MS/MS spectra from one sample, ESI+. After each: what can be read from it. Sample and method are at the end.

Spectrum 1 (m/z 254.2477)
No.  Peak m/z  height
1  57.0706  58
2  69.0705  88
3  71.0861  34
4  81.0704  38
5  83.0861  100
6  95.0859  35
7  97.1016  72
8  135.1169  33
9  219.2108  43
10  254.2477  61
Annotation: Ion C16H32NO+, likely [M+H]+ of C16H31NO; structure open. Likely class: Fatty Acyls. Elutes at 5.9 min.
Assigned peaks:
  m/z 254.2477 precursor
  m/z 219.2108 C16H27+ loss of H2O + NH3
  m/z 135.1169 C10H15+
  m/z 97.1016 C7H13+
  m/z 95.0859 C7H11+
  m/z 83.0861 C6H11+
  m/z 81.0704 C6H9+
  m/z 71.0861 C5H11+
  m/z 69.0705 C5H9+
  m/z 57.0706 C4H9+

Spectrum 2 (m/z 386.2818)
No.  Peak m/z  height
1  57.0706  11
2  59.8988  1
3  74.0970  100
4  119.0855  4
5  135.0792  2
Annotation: By mass alone: 74.0970 C4H12N+. Tentative formulas, best first: C21H41NO3P+ (score 0.16, explains 68%). Elutes at 5.9 min.

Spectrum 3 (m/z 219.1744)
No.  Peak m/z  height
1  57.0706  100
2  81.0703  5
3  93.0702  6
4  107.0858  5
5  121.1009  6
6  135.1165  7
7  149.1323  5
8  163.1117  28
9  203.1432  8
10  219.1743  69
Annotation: Ion C15H23O+, likely [M+H]+ of C15H22O; structure open. Elutes at 5.9 min.
Assigned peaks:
  m/z 219.1743 precursor
  m/z 203.1432 C14H19O+ loss of CH4
  m/z 163.1117 C11H15O+ loss of C4H8
  m/z 149.1323 C11H17+ loss of C4H6O
  m/z 135.1165 C10H15+ loss of C5H8O
  m/z 121.1009 C9H13+ loss of C6H10O
  m/z 107.0858 C8H11+
  m/z 93.0702 C7H9+
  m/z 81.0703 C6H9+
  m/z 57.0706 C4H9+
Ranked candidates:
  3,5-Di-tert-butylbenzaldehyde, CC(C)(C)c1cc(C=O)cc(C(C)(C)C)c1 as [M+H]+: 0.35
  3,5-Di-tert-butyl-4-hydroxybenzyl alcohol, CC(C)(C)c1cc(CO)cc(C(C)(C)C)c1O as [M+H-H2O]+: 0.08
  none of these: 0.57

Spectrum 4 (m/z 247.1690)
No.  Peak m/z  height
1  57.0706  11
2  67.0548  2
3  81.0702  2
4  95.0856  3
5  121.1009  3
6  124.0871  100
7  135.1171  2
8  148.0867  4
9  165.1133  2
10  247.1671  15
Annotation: Tentative composition C16H23O2+. This spectrum alone may not be enough to confirm it. Elutes at 5.9 min.

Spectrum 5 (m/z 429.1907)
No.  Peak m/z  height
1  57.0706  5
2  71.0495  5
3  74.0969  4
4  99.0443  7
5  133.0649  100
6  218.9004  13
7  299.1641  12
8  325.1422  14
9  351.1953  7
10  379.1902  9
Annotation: Ion formula C24H29O7+; adduct and structure open. A better scan would help confirm this. Elutes at 6.0 min.
Assigned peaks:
  m/z 299.1641 C19H23O3+
  m/z 133.0649 C9H9O+
  m/z 99.0443 C5H7O2+
  m/z 71.0495 C4H7O+
  m/z 57.0706 C4H9+

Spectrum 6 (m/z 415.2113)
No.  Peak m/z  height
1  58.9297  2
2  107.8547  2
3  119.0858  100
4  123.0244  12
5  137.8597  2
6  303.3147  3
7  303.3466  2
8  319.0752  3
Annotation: Tentative composition C24H31O6+. Elutes at 6.0 min.
Assigned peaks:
  m/z 119.0858 C9H11+
Ranked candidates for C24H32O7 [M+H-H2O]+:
  Schizandrin, COc1cc2c(c(OC)c1OC)-c1c(cc(OC)c(OC)c1OC)CC(C)(O)C(C)C2: 0.30
  none of these: 0.70

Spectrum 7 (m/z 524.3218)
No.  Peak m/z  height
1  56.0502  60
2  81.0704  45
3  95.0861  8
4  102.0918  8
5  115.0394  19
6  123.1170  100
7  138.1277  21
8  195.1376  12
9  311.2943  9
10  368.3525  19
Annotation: Tentative composition C28H46NO8+. Elutes at 6.0 min.
Assigned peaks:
  m/z 195.1376 C12H19O2+
  m/z 138.1277 C9H16N+
  m/z 123.1170 C9H15+
  m/z 115.0394 C5H7O3+
  m/z 102.0918 C5H12NO+
  m/z 95.0861 C7H11+
  m/z 81.0704 C6H9+
  m/z 56.0502 C3H6N+

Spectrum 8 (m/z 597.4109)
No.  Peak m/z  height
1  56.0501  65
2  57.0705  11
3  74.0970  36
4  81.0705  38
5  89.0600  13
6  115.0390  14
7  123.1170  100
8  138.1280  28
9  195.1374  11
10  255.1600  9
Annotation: Tentative composition C32H57N2O8+. Another ion of the same compound would help confirm this. Elutes at 6.0 min.
Assigned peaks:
  m/z 255.1600 C14H23O4+
  m/z 138.1280 C9H16N+
  m/z 123.1170 C9H15+
  m/z 115.0390 C5H7O3+
  m/z 81.0705 C6H9+
  m/z 74.0970 C4H12N+
  m/z 57.0705 C4H9+
  m/z 56.0501 C3H6N+

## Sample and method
Organisms in the study include: Botrytis cinerea, Bacillus subtilis
Instrument: Q Exactive HF
Method: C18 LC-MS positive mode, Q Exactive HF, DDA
Study: Botrytis-Bacillus - Interaction
